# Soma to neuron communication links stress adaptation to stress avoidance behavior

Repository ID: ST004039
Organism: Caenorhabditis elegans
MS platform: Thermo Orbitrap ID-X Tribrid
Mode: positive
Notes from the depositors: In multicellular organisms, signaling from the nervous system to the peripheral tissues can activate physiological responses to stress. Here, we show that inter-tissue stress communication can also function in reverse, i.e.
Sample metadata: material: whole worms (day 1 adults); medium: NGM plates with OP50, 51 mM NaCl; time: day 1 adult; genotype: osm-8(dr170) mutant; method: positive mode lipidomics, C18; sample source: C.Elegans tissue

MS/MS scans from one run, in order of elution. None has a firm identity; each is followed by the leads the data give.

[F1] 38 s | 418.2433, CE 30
strong (>30%): 88.1118 [C5H14N+] 119.0856 [C9H11+] 120.0888 74.0959 [C4H12N+] 97.0645 [C6H9O+] 99.0436 [C5H7O2+]
medium (5-30%): 399.4010 98.0802 162.0365
-> Ion formula probably C20H36NO8+. A better scan would help confirm this. Confidence 0.84. The spectrum may be mixed.

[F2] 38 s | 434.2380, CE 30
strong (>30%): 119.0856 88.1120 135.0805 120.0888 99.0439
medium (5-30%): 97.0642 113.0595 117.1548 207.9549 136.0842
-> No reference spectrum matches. No confident formula. By mass alone: 135.0805 C9H11O+, 119.0856 C9H11+, 113.0595 C6H9O2+, 99.0439 C5H7O2+, 97.0642 C6H9O+, 88.1120 C5H14N+. The spectrum may be mixed.

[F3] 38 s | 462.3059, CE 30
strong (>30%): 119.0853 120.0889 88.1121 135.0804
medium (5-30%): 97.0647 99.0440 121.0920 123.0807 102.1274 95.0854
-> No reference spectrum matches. No confident formula. By mass alone: 135.0804 C9H11O+, 123.0807 C8H11O+, 119.0853 C9H11+, 102.1274 C6H16N+, 99.0440 C5H7O2+, 97.0647 C6H9O+, 95.0854 C7H11+, 88.1121 C5H14N+. The spectrum may be mixed.

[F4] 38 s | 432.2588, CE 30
strong (>30%): 119.0853 [C9H11+] 135.0802 [C9H11O+]
medium (5-30%): 129.0543 [C6H9O3+] 147.0650 [C6H11O4+]
weak (<5%): 88.1119
-> Ion formula probably C21H38NO8+. This spectrum alone may not be enough to confirm it. Confidence 0.57. The spectrum may be mixed.

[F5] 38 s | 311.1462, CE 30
strong (>30%): 95.0850 [C7H11+] 123.0804 [C8H11O+ (loss of C6H13NaO5)] 109.1012 [C8H13+] 69.0697 [C5H9+] 123.1169 [C9H15+ (loss of C5H9NaO6)] 267.0890 97.1012 [C7H13+] 81.0382 100.9555
-> Likely formula C14H24O6 ([M+Na]+, ion C14H24NaO6+). This ion alone may not settle the call. Confidence 0.87. The spectrum may be mixed.

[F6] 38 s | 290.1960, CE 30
strong (>30%): 159.0649 [C7H11O4+ (loss of C7H17NO)] 169.0858 99.0437 [C5H7O2+ (loss of C9H21NO3)] 226.1188 [C12H18O4+•]
medium (5-30%): 198.1234 227.1273 [C12H19O4+ (loss of C2H9NO)] 127.0755 [C7H11O2+ (loss of C7H17NO3)] 88.1124 123.0804 [C8H11O+ (loss of C6H17NO4)] 101.0595 [C5H9O2+ (loss of C9H19NO3)] 167.1065 258.1458 108.9258 109.9806
-> Ion formula probably C14H28NO5+. Confidence 0.62. The spectrum may be mixed.

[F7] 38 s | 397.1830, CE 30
strong (>30%): 119.0853 [C9H11+]
medium (5-30%): 98.5988 160.6028 231.5777 62.3242 369.1967 110.5501
-> Ion formula probably C18H30NaO8+. This ion alone may not settle the call. Confidence 0.71. The spectrum may be mixed.

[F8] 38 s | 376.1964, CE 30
strong (>30%): 113.0595 [C6H9O2+] 88.1116 [C5H14N+] 97.0645 [C6H9O+] 99.0440 [C5H7O2+] 111.0803 [C7H11O+] 157.0858 [C8H13O3+] 137.0951 [C9H13O+] 57.0340 [C3H5O+] 101.0593 [C5H9O2+]
-> Ion formula probably C17H30NO8+. Confidence 0.57. The spectrum may be mixed.

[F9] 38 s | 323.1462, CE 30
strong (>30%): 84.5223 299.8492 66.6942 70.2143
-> Ion formula probably C15H24NaO6+. This ion alone may not settle the call. Much of the strong signal is not assigned to this ion. The spectrum may be mixed.

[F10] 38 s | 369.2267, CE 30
strong (>30%): 123.0803 [C8H11O+] 137.0966 [C9H13O+] 95.0853 [C7H11+] 306.1708 59.0488 [C3H7O+]
-> Ion formula probably C20H33O6+. A better scan would help confirm this. Confidence 0.71. The spectrum may be mixed.

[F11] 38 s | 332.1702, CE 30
strong (>30%): 169.0871 88.1121 [C5H14N+] 113.0596 [C6H9O2+] 102.1274 [C6H16N+] 101.0600 [C5H9O2+] 123.0814 109.0636 97.0645 [C6H9O+] 184.8714 127.0753 [C7H11O2+] 121.8517
-> Ion formula probably C15H26NO7+. A better scan would help confirm this. Confidence 0.69. The spectrum may be mixed.

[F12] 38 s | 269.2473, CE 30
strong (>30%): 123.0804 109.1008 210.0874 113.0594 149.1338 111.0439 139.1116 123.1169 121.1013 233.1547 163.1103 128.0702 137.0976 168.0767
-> Ion formula probably C17H33O2+. Much of the strong signal is not assigned to this ion. The spectrum may be mixed.

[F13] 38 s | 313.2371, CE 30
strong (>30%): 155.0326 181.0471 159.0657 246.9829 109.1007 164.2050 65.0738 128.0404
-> Ion formula probably C18H33O4+. The spectrum may be mixed.

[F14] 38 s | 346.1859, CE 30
strong (>30%): 88.1120 [C5H14N+] 113.0595 [C6H9O2+] 99.0438 [C5H7O2+] 101.0597 [C5H9O2+] 97.0648 [C6H9O+] 195.1405
-> Ion formula probably C16H28NO7+. A better scan would help confirm this. Confidence 0.86. The spectrum may be mixed.

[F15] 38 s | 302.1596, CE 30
strong (>30%): 99.0440 [C5H7O2+] 97.0641 [C6H9O+] 214.1554 113.0596 [C6H9O2+ (loss of C8H15NO4)] 109.0644 [C7H9O+ (loss of C7H15NO5)] 123.0799 [C8H11O+ (loss of C6H13NO5)]
-> Ion formula probably C14H24NO6+. Confidence 0.65. The spectrum may be mixed.
Ranked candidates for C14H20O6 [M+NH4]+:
  10% C=C(C)C(=O)OCCOC(=O)C1CCCCC1C(=O)O
  90% something else

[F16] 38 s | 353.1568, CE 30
strong (>30%): 253.1287 [C10H21O7+ (loss of C6H5Na)] 196.0718 [C10H12O4+•] 213.0985
medium (5-30%): 159.0665 160.0687 123.0806 [C8H11O+] 85.0643 [C5H9O+]
-> Ion formula probably C16H26NaO7+. This ion alone may not settle the call. Confidence 0.87. The spectrum may be mixed.

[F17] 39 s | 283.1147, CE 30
strong (>30%): 89.0596 [C4H9O2+ (loss of C8H11NaO4)] 133.0860 [C6H13O3+ (loss of C6H7NaO3)]
medium (5-30%): 109.1013 [C8H13+ (loss of C4H7NaO6)] 128.0706 95.0854 [C7H11+ (loss of C5H9NaO6)] 152.0571 123.0807 [C8H11O+ (loss of C4H9NaO5)] 97.0649 [C6H9O+ (loss of C6H11NaO5)] 265.1809 111.0439 [C6H7O2+ (loss of C6H13NaO4)] 109.0649 [C7H9O+ (loss of C5H11NaO5)] 107.0853 [C8H11+ (loss of C4H9NaO6)]
-> Ion formula probably C12H20NaO6+. This ion alone may not settle the call. Confidence 0.66. The spectrum may be mixed.

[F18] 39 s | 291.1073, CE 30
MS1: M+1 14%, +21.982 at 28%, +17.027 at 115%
strong (>30%): 159.0651 [C7H11O4+ (loss of C5H8O4)]
medium (5-30%): 99.0439 [C5H7O2+ (loss of C7H12O6)]
-> Likely formula C12H18O8 ([M+H]+, ion C12H19O8+). Confidence 0.94.

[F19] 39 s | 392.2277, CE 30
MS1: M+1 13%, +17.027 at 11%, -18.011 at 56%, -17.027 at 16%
strong (>30%): 113.0599 [C6H9O2+] 97.0647 [C6H9O+] 88.1120 149.0236 [C8H5O3+] 109.0646 [C7H9O+] 376.2638 123.0807 [C8H11O+] 99.0437 [C5H7O2+] 350.8586 115.0753 [C6H11O2+] 357.3493
medium (5-30%): 62.8925 259.1588 126.1504
-> Ion formula C18H34NO8+; adduct and structure open. A better scan would help confirm this. Confidence 0.97.

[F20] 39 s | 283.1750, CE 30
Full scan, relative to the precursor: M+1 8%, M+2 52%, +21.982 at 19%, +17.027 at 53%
strong (>30%): 89.0596 [C4H9O2+ (loss of C8H18O5)] 133.0853 [C6H13O3+ (loss of C6H14O4)] 128.0708
medium (5-30%): 152.0572 109.1011 [C8H13+ (loss of C4H14O7)] 123.0804 [C8H11O+ (loss of C4H16O6)] 252.1346 219.1754
-> [M+H]+ of C12H26O7; best candidate, uncertain: Hexaethylene glycol, OCCOCCOCCOCCOCCOCCO. Class: Organooxygen compounds. Confidence 0.64.
Ranked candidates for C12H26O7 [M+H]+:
  64% Hexaethylene glycol, OCCOCCOCCOCCOCCOCCO
  36% something else

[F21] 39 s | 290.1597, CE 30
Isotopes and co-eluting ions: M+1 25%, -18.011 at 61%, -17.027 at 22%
strong (>30%): 159.0649 [C7H11O4+ (loss of C6H13NO2)] 169.0861 [C9H13O3+ (loss of C4H11NO3)] 226.1193 [C12H18O4+•] 198.1237 290.1635 99.0442 [C5H7O2+ (loss of C8H17NO4)]
medium (5-30%): 88.1121 [C5H14N+] 127.0757 [C7H11O2+ (loss of C6H13NO4)] 101.0595 [C5H9O2+ (loss of C8H15NO4)] 167.1075 227.1279 [C12H19O4+ (loss of CH5NO2)] 154.1226 [C9H16NO+ (loss of C4H8O5)] 121.1020 213.1244
-> Ion formula probably C13H24NO6+. Confidence 0.55.

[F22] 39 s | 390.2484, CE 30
strong (>30%): 390.2472 [C19H36NO7+ (precursor)] 102.0913 [C5H12NO+] 88.1120 [C5H14N+]
medium (5-30%): 123.1165 [C9H15+] 258.1332 [C12H20NO5+ (loss of C7H16O2)] 113.0592 [C6H9O2+] 74.0962 [C4H12N+] 95.0855 [C7H11+] 149.0235 [C8H5O3+] 159.0652 [C7H11O4+]
-> Ion formula probably C19H36NO7+. Confidence 0.65. The spectrum may be mixed.

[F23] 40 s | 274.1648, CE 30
strong (>30%): 173.1286 58.0650 242.1498 200.1396 128.0708 214.1557 100.0757 239.1280 [C13H19O4+ (loss of H2O + NH3)] 211.1328 [C12H19O3+ (loss of CH5NO2)] 59.0684 172.1440 182.1282 193.1223 [C12H17O2+ (loss of CH7NO3)] 113.0596 [C6H9O2+ (loss of C7H15NO3)]
-> Ion formula C13H24NO5+; adduct and structure open. A better scan would help confirm this. Confidence 0.98. The spectrum may be mixed.

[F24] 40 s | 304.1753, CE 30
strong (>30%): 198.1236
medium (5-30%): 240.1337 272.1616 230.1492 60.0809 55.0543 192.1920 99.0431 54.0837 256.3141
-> Ion formula probably C14H26NO6+. This ion alone may not settle the call. The spectrum may be mixed.

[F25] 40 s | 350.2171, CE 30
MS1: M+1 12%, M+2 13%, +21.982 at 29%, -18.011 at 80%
strong (>30%): 60.0807 [C3H10N+]
medium (5-30%): 159.0652 [C7H11O4+ (loss of C9H21NO3)] 273.7023 279.9694
-> Ion formula probably C16H32NO7+. A better scan would help confirm this. Confidence 0.87.

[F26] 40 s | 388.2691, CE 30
strong (>30%): 89.0596 [C4H9O2+] 133.0856 [C6H13O3+] 88.1119 [C5H14N+] 102.1277 [C6H16N+] 60.0807 [C3H10N+]
medium (5-30%): 118.1225 [C6H16NO+]
-> Ion formula probably C20H38NO6+. A better scan would help confirm this. Confidence 0.88. The spectrum may be mixed.

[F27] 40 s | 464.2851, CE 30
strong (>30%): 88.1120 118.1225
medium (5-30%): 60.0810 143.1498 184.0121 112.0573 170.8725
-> Ion formula probably C22H42NO9+. A better scan would help confirm this. Confidence 0.74. The spectrum may be mixed.

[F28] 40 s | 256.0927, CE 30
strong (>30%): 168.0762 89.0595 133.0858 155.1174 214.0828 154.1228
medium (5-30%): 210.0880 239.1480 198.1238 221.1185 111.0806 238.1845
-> Likely formula C10H13N3O5 ([M+H]+, ion C10H14N3O5+). The spectrum may be mixed.

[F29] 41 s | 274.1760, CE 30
strong (>30%): 173.1283 [C8H17N2O2+ (loss of C4H7NO2)] 58.0650 [C3H8N+] 128.0706 [C6H10NO2+ (loss of C6H14N2O2)] 59.0685
medium (5-30%): 116.0704 [C5H10NO2+ (loss of C7H14N2O2)] 123.1171 [C9H15+ (loss of C3H9N3O4)] 130.0863 [C6H12NO2+ (loss of C6H12N2O2)] 124.1201 242.1494 [C11H20N3O3+ (loss of CH4O)] 125.1232 200.1397 [C9H18N3O2+ (loss of C3H6O2)] 102.1274 [C6H16N+ (loss of C6H8N2O4)] 60.0807 [C3H10N+] 239.1288
-> Ion formula probably C12H24N3O4+. A better scan would help confirm this. Confidence 0.79. The spectrum may be mixed.
